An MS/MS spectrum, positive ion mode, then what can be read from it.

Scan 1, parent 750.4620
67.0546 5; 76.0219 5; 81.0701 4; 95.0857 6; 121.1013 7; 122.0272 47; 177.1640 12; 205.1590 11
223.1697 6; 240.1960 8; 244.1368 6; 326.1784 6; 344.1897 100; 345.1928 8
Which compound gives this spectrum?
Fragments with one fitting formula: 121.1013 C9H13+, 95.0857 C7H11+. Formula: undetermined. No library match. tR 4.0 min.

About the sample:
Organism: Homo sapiens
Acquired on: Q Exactive
Study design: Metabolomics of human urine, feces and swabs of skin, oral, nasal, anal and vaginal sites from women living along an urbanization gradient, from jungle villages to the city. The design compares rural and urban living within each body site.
Sample: material: urine; clinical group: healthy; method: C18 positive ESI, Q Exactive; extract: methanol
Study: Amerindians UrbanizationGradient
